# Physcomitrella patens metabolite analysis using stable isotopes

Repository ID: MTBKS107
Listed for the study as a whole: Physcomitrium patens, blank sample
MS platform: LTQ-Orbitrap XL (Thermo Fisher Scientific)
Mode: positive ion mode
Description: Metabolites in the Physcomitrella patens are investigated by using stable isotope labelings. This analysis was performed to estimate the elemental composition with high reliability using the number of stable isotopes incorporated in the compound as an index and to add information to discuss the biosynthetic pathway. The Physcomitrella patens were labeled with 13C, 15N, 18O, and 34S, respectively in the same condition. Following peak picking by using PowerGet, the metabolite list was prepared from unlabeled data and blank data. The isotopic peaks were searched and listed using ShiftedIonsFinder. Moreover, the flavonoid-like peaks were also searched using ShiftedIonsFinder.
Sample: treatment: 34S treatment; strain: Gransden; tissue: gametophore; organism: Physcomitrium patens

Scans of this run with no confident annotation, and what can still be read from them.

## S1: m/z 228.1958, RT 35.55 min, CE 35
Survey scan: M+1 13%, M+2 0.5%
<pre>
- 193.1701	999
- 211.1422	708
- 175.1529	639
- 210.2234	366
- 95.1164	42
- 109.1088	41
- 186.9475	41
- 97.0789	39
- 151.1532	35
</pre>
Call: Best ion formula, uncertain: C13H26NO2+. This scan alone may not settle the call. Much of the strong signal is not assigned to this ion.

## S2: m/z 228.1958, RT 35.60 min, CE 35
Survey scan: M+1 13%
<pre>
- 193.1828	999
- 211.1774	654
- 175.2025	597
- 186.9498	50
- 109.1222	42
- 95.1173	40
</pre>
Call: Best ion formula, uncertain: C13H26NO2+. Much of the strong signal is not assigned to this ion.

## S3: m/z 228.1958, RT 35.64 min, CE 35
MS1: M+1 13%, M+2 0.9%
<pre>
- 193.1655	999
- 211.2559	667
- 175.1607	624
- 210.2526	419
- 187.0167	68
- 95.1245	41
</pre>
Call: Best ion formula, uncertain: C13H26NO2+. Much of the strong signal is not assigned to this ion.

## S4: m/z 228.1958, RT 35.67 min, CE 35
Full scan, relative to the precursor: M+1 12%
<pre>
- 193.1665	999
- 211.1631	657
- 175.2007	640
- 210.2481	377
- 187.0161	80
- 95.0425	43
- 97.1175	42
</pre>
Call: Best ion formula, uncertain: C13H26NO2+. This scan alone may not settle the call. Much of the strong signal is not assigned to this ion.

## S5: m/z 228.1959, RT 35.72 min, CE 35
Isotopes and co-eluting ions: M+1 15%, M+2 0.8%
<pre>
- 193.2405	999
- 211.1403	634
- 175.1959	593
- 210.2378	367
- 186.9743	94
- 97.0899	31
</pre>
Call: Best ion formula, uncertain: C13H26NO2+. This scan alone may not settle the call. Much of the strong signal is not assigned to this ion.

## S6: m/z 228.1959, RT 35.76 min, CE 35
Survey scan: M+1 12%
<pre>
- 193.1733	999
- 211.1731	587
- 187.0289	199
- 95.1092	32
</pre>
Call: Best ion formula, uncertain: C13H26NO2+. This scan alone may not settle the call. Much of the strong signal is not assigned to this ion.

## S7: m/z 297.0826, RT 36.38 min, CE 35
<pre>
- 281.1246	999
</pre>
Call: Reads as siloxane background ion. This scan alone may not settle the call.

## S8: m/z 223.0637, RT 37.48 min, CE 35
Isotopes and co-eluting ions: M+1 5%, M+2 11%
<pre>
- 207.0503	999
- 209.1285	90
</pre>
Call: Reads as siloxane background ion. This scan alone may not settle the call.

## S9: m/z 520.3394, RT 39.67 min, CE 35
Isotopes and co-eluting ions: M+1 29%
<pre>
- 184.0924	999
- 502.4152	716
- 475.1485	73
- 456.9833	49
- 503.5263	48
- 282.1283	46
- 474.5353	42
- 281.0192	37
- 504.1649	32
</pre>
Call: Best ion formula, uncertain: C26H51NO7P+. This scan alone may not settle the call. Much of the strong signal is not assigned to this ion.

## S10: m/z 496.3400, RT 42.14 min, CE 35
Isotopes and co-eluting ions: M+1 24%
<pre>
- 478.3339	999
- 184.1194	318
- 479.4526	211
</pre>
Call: Best ion formula, uncertain: C24H51NO7P+. This scan alone may not settle the call.
Fragment ions: 478.3339 C24H49NO6P+ loss of H2O

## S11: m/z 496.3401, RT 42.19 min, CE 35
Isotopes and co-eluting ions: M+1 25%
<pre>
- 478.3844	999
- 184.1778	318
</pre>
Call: Best ion formula, uncertain: C24H51NO7P+. This scan alone may not settle the call. Much of the strong signal is not assigned to this ion.

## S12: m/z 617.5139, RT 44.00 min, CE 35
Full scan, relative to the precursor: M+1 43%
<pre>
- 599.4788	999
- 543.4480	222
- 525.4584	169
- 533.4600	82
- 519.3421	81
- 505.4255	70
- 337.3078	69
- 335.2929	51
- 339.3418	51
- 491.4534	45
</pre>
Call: Best ion formula, uncertain: C39H69O5+. This scan alone may not settle the call. Much of the strong signal is not assigned to this ion.

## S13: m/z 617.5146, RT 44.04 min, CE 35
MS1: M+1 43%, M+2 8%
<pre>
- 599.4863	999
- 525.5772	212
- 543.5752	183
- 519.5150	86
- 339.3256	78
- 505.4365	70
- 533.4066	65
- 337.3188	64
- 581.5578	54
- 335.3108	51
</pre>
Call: Best ion formula, uncertain: C39H69O5+. This scan alone may not settle the call. Much of the strong signal is not assigned to this ion.

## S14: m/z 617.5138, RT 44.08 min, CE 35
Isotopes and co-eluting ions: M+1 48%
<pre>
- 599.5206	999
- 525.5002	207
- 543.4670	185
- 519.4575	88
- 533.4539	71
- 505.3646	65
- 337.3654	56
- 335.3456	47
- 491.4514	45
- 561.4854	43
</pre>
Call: Best ion formula, uncertain: C39H69O5+. This scan alone may not settle the call. Much of the strong signal is not assigned to this ion.

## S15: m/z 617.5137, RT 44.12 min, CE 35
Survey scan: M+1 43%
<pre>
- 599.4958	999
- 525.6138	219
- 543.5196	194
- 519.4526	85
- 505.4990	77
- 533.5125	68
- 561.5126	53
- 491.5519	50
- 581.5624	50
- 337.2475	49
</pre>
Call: Best ion formula, uncertain: C39H69O5+.

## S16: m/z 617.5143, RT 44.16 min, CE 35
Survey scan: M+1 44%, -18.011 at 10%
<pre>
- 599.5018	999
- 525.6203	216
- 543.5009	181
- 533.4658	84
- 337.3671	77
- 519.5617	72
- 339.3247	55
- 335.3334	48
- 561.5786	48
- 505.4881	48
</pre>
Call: Best ion formula, uncertain: C39H69O5+.
Fragment ions: 599.5018 C39H67O4+ loss of H2O; 339.3247 C22H43O2+; 335.3334 C23H43O+

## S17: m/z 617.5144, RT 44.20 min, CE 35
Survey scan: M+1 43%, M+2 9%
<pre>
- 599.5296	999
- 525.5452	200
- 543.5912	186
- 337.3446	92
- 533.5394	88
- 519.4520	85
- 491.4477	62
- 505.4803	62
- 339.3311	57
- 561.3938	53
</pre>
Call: Best ion formula, uncertain: C39H69O5+. This scan alone may not settle the call. Much of the strong signal is not assigned to this ion.

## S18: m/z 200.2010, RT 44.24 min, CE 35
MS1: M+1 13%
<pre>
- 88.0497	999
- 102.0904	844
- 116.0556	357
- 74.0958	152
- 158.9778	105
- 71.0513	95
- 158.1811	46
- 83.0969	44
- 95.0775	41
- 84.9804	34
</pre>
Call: Best ion formula, uncertain: C12H26NO+. Much of the strong signal is not assigned to this ion.

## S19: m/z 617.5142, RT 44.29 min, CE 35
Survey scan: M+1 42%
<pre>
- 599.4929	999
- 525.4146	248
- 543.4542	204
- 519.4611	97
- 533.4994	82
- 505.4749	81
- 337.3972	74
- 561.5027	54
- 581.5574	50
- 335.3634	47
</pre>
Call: Best ion formula, uncertain: C39H69O5+. This scan alone may not settle the call. Much of the strong signal is not assigned to this ion.

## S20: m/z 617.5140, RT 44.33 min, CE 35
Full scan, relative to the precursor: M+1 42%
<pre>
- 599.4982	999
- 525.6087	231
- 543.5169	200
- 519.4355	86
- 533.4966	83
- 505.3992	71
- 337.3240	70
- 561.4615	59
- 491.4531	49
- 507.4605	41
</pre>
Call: Best ion formula, uncertain: C39H69O5+. This scan alone may not settle the call.
Fragment ions: 599.4982 C39H67O4+ loss of H2O; 543.5169 C37H67O2+ loss of C2H2O3; 533.4966 C35H65O3+ loss of C4H4O2; 507.4605 C36H59O+ loss of C3H10O4

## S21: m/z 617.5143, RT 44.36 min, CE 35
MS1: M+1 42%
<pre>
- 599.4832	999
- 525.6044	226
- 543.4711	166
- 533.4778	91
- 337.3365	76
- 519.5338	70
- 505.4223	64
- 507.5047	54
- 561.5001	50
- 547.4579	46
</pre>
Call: Best ion formula, uncertain: C39H69O5+. This scan alone may not settle the call. Much of the strong signal is not assigned to this ion.

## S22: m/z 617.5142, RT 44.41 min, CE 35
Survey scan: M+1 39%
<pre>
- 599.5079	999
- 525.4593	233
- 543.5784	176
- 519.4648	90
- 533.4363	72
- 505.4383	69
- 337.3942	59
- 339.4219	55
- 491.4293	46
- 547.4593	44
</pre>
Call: Best ion formula, uncertain: C39H69O5+.
Fragment ions: 599.5079 C39H67O4+ loss of H2O; 533.4363 C37H57O2+ loss of C2H12O3; 505.4383 C36H57O+ loss of C3H12O4

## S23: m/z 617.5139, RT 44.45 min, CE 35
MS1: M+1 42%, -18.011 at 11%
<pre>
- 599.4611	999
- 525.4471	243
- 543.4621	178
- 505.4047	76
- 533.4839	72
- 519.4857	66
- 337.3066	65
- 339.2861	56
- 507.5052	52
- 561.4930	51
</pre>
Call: Best ion formula, uncertain: C39H69O5+. This scan alone may not settle the call. Much of the strong signal is not assigned to this ion.

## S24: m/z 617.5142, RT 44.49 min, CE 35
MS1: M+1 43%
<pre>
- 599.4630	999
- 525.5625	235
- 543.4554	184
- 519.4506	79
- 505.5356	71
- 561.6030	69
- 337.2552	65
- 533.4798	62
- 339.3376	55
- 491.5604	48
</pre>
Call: Best ion formula, uncertain: C39H69O5+. This scan alone may not settle the call. Much of the strong signal is not assigned to this ion.

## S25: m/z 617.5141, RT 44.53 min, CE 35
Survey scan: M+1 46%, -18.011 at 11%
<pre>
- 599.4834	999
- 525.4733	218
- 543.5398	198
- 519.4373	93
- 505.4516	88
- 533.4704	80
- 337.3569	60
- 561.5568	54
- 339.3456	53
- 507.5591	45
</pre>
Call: Best ion formula, uncertain: C39H69O5+. This scan alone may not settle the call. Much of the strong signal is not assigned to this ion.

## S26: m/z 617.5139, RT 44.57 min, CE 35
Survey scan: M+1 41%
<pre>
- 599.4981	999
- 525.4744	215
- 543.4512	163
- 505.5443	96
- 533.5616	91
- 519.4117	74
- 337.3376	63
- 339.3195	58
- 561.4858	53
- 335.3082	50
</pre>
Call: Best ion formula, uncertain: C39H69O5+.
Fragment ions: 599.4981 C39H67O4+ loss of H2O; 561.4858 C36H65O4+ loss of C3H4O

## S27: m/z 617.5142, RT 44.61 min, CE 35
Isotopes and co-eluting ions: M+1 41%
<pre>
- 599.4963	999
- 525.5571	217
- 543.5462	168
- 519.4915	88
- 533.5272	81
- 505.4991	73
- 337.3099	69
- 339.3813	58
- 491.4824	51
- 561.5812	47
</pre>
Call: Best ion formula, uncertain: C39H69O5+.

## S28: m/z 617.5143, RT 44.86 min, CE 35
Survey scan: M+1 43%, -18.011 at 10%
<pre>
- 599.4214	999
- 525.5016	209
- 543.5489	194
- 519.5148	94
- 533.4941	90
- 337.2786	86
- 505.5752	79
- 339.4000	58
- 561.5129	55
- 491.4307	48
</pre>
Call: Best ion formula, uncertain: C39H69O5+. Much of the strong signal is not assigned to this ion.

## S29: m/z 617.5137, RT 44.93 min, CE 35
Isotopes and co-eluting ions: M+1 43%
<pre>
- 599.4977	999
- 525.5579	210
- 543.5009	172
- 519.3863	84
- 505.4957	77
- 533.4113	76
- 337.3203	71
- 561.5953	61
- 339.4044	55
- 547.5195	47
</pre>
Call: Best ion formula, uncertain: C39H69O5+.
Fragment ions: 599.4977 C39H67O4+ loss of H2O; 505.4957 C34H65O2+ loss of C5H4O3

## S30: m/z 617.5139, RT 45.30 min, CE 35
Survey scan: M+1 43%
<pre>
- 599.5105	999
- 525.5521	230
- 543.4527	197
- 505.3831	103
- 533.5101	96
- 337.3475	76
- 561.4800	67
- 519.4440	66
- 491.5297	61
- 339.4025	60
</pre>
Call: Best ion formula, uncertain: C39H69O5+.

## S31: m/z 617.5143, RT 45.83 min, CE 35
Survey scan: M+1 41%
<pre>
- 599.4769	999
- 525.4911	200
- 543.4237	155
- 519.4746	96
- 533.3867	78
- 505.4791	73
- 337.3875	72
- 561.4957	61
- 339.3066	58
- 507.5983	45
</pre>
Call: Best ion formula, uncertain: C39H69O5+. Much of the strong signal is not assigned to this ion.

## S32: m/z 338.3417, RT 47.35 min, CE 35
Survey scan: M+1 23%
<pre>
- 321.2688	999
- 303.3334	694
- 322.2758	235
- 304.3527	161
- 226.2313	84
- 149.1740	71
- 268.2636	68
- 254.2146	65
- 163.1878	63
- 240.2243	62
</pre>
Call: Best ion formula, uncertain: C22H44NO+. This scan alone may not settle the call. Much of the strong signal is not assigned to this ion.

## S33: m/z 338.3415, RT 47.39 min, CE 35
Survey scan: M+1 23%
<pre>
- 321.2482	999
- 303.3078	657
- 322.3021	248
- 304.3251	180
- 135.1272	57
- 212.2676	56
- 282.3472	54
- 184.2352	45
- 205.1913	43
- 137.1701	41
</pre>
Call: Best ion formula, uncertain: C22H44NO+. This scan alone may not settle the call. Much of the strong signal is not assigned to this ion.

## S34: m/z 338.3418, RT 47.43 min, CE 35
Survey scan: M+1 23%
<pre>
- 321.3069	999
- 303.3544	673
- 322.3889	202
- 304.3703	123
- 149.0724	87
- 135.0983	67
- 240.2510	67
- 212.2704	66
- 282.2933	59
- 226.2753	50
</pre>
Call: Best ion formula, uncertain: C22H44NO+. This scan alone may not settle the call. Much of the strong signal is not assigned to this ion.
